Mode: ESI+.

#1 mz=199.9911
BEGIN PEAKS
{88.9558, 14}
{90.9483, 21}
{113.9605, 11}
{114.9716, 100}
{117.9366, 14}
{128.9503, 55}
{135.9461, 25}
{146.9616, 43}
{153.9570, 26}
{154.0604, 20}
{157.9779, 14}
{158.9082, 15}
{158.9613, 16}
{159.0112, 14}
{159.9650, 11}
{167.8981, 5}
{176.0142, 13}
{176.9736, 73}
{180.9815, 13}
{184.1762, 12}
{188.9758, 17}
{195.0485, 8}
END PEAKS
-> Likely inorganic or metal-containing ion. It comes off at 1.3 min.

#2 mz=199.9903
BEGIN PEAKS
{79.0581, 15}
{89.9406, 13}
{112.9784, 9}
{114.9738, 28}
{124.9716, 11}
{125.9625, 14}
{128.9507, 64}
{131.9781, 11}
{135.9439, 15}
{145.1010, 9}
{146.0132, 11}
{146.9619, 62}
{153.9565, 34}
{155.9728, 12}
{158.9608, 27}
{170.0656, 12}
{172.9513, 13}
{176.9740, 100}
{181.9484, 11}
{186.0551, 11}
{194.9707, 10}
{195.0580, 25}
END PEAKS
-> Likely inorganic or metal-containing ion. It comes off at 1.3 min.

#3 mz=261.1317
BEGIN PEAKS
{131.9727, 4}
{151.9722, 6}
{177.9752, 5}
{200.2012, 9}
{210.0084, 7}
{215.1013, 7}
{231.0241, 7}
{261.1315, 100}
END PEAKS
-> Composition C10H22NaO6+; not identified further. This ion alone may not settle the call. It comes off at 1.4 min.

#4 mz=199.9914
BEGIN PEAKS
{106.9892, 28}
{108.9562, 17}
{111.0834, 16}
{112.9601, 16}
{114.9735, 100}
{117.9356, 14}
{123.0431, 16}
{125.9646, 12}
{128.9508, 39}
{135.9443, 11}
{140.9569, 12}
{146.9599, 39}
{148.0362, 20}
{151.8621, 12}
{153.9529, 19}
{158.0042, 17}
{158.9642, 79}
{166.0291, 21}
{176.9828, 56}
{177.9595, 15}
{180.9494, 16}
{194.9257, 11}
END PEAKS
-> Likely inorganic or metal-containing ion. This scan alone may not settle the call. It comes off at 1.4 min.

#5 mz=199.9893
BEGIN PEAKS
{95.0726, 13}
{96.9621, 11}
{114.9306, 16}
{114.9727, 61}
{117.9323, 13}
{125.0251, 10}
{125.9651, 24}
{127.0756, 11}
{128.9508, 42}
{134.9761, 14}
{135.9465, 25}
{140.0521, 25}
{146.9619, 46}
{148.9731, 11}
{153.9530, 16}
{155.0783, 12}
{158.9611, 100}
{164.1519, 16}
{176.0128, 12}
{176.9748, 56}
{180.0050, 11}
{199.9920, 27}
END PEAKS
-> Likely inorganic or metal-containing ion. It comes off at 1.4 min.

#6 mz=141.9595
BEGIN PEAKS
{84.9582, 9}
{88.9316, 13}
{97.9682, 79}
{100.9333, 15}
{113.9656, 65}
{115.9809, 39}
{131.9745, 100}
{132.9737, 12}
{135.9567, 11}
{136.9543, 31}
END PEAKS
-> Likely inorganic or metal-containing ion. It comes off at 1.4 min.

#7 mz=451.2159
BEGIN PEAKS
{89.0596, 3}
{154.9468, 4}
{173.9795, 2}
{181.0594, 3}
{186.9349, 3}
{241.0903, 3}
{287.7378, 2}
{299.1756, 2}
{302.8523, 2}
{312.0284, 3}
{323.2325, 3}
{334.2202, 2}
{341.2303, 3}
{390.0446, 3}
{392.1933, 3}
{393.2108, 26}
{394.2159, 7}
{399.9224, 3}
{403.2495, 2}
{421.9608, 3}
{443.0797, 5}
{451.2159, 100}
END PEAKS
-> Ion formula probably C18H36NaO11+. This ion alone may not settle the call. It comes off at 1.4 min.

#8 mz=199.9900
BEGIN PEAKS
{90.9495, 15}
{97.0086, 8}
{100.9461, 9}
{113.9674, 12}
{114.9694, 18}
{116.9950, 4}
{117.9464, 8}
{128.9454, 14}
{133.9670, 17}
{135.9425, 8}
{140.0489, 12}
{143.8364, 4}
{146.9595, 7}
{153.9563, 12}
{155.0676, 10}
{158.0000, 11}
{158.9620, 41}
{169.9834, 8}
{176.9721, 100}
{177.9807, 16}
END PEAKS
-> Likely inorganic or metal-containing ion. This scan alone may not settle the call. It comes off at 1.4 min.

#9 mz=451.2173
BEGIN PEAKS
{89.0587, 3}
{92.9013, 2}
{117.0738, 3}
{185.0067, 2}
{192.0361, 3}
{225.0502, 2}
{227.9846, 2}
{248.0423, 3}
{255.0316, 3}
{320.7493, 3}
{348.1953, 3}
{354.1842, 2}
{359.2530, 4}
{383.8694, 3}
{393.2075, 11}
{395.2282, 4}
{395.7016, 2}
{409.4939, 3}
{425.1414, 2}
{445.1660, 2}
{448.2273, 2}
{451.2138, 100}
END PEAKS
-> Ion formula probably C18H36NaO11+. This ion alone may not settle the call. It comes off at 1.4 min.

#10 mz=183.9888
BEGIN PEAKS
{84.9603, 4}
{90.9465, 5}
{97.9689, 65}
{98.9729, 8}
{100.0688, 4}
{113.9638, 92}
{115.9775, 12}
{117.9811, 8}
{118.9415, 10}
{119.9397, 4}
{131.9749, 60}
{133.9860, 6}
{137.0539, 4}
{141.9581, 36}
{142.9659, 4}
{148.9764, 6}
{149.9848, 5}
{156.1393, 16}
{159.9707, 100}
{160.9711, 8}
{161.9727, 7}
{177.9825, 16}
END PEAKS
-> Likely inorganic or metal-containing ion. It comes off at 1.5 min.

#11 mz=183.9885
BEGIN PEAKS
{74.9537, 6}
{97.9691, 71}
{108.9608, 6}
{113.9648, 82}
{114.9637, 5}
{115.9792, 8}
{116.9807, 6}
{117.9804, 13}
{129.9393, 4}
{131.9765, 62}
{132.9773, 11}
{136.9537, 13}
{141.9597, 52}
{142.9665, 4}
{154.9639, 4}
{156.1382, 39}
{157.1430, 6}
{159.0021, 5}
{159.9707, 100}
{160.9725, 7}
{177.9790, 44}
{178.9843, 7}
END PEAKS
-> Likely inorganic or metal-containing ion. It comes off at 1.6 min.

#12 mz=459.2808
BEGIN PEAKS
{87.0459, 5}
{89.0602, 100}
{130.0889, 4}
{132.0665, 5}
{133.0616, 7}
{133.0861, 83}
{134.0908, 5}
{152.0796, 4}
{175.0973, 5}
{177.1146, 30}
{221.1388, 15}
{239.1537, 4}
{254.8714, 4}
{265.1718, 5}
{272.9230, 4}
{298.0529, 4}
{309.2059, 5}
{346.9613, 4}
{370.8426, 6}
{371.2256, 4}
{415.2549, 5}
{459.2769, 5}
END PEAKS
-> Likely decaethylene glycol, OCCOCCOCCOCCOCCOCCOCCOCCOCCOCCO (C20H42O11, [M+H]+). Class: Organooxygen compounds. This scan alone may not settle the call. It comes off at 1.6 min.
Annotated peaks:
89.0602 C4H9O2+ (*CCOCCO)
133.0861 C6H13O3+ (*CCOCCOCCO)
175.0973 C8H15O4+
221.1388 C10H21O5+ (*CCOCCOCCOCCOCCO)
309.2059 C18H29O4+ loss of C2H14O7
415.2549 C18H39O10+ loss of C2H4O
459.2769 precursor
Candidates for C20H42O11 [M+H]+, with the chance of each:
decaethylene glycol, OCCOCCOCCOCCOCCOCCOCCOCCOCCOCCO: 0.79
something else: 0.21

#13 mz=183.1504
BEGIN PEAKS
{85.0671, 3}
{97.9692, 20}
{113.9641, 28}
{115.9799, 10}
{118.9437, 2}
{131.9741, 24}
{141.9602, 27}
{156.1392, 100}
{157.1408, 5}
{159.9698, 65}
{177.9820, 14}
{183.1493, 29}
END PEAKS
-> Likely formula C10H18N2O ([M+H]+, ion C10H19N2O+). Much of the strong signal is not assigned to this ion. It comes off at 1.6 min.

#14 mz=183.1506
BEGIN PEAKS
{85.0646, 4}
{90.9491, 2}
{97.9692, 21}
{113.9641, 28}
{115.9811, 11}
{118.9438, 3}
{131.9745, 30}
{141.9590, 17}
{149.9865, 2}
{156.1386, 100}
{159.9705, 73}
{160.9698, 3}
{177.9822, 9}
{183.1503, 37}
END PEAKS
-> Likely formula C10H18N2O ([M+H]+, ion C10H19N2O+). Much of the strong signal is not assigned to this ion. It comes off at 1.7 min.

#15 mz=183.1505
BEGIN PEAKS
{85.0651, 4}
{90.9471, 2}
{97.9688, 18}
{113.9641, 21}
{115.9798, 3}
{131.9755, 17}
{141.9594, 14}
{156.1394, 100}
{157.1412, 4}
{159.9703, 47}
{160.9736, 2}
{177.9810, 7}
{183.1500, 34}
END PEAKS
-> Likely formula C10H18N2O ([M+H]+, ion C10H19N2O+). It comes off at 1.7 min.

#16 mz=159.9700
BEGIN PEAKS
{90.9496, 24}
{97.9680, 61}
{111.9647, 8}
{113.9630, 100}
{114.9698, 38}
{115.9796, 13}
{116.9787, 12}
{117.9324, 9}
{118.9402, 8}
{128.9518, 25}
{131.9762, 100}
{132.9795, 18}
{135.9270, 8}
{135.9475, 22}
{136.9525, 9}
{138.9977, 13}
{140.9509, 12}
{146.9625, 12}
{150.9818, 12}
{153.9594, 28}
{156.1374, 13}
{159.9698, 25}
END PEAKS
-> Likely inorganic or metal-containing ion. It comes off at 1.7 min.

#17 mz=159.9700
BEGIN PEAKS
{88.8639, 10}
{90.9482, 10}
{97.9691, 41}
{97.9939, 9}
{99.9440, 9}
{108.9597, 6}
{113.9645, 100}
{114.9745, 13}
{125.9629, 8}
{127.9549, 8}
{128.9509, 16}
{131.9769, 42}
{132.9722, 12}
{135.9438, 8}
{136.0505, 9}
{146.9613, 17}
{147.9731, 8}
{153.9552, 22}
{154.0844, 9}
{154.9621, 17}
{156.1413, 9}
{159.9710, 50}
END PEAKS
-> Likely inorganic or metal-containing ion. It comes off at 1.7 min.

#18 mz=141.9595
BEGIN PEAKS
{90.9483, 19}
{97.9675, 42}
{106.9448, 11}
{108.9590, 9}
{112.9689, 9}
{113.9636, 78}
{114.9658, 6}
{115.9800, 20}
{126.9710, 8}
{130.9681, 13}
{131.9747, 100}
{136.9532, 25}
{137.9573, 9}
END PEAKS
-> Likely inorganic or metal-containing ion. It comes off at 2.0 min.

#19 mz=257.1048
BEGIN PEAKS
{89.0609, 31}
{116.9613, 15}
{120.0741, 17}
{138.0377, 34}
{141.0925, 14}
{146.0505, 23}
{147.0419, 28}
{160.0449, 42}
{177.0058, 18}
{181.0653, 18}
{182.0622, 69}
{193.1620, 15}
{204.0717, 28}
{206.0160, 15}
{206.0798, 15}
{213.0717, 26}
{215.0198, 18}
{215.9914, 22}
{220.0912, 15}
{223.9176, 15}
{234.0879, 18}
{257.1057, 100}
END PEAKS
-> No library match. No confident formula. Small ions: 141.0925 C8H13O2+, 89.0609 C4H9O2+. It comes off at 2.0 min.

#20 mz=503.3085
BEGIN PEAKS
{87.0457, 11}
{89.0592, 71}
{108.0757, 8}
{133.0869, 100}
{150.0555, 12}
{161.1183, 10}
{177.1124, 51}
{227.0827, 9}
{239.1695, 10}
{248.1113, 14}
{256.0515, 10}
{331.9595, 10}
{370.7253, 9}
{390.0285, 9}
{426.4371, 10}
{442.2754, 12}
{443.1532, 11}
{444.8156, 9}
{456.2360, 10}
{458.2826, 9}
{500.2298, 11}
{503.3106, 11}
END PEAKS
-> Likely undecaethylene glycol, OCCOCCOCCOCCOCCOCCOCCOCCOCCOCCOCCO (C22H46O12, [M+H]+). Class: Organooxygen compounds. It comes off at 2.0 min.
Annotated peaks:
89.0592 C4H9O2+ (*CCOCCO)
133.0869 C6H13O3+ (*CCOCCOCCO)
161.1183 C8H17O3+
177.1124 C8H17O4+ (*CCOCCOCCOCCO)
503.3106 precursor
Candidates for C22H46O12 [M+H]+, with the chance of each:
undecaethylene glycol, OCCOCCOCCOCCOCCOCCOCCOCCOCCOCCOCCO: 0.83
something else: 0.17

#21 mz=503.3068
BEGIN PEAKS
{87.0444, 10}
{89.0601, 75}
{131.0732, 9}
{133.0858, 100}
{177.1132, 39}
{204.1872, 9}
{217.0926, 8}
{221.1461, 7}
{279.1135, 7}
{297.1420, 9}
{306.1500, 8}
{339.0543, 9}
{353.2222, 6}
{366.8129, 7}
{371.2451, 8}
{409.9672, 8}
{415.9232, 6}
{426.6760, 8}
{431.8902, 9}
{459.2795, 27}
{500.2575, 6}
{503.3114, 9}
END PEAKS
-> Likely undecaethylene glycol, OCCOCCOCCOCCOCCOCCOCCOCCOCCOCCOCCO (C22H46O12, [M+H]+). Class: Organooxygen compounds. It comes off at 2.1 min.
Annotated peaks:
87.0444 C4H7O2+
89.0601 C4H9O2+ (*CCOCCO)
133.0858 C6H13O3+ (*CCOCCOCCO)
177.1132 C8H17O4+ (*CCOCCOCCOCCO)
371.2451 C20H35O6+ loss of C2H12O6
459.2795 C20H43O11+ loss of C2H4O
503.3114 precursor
Candidates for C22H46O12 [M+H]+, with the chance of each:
undecaethylene glycol, OCCOCCOCCOCCOCCOCCOCCOCCOCCOCCOCCO: 0.89
something else: 0.11

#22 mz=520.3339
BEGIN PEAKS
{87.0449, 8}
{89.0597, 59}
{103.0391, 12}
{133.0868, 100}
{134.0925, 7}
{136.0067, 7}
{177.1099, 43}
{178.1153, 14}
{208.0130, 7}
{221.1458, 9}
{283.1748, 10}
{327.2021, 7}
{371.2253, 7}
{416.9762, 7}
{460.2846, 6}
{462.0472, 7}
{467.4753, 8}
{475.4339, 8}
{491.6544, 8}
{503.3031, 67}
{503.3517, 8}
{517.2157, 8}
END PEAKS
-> Likely undecaethylene glycol, OCCOCCOCCOCCOCCOCCOCCOCCOCCOCCOCCO (C22H46O12, [M+NH4]+). This scan alone may not settle the call. It comes off at 2.1 min.
Annotated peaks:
87.0449 C4H7O2+
89.0597 C4H9O2+ (*CCOCCO)
103.0391 C4H7O3+
133.0868 C6H13O3+ (*CCOCCOCCO)
283.1748 C12H27O7+ (*OCCOCCOCCOCCOCCOCCO)
327.2021 C14H31O8+ (*OCCOCCOCCOCCOCCOCCOCCO)
Candidates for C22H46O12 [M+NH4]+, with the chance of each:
undecaethylene glycol, OCCOCCOCCOCCOCCOCCOCCOCCOCCOCCOCCO: 0.79
something else: 0.21

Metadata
Organism or sample type: Homo sapiens
Instrument: maXis
Preparation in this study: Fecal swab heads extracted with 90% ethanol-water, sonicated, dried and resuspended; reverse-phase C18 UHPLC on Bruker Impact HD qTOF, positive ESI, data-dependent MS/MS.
Material: feces (swab extract)
Extract: 90% ethanol-water
Study: AMG Veg 500 09222016
MassIVE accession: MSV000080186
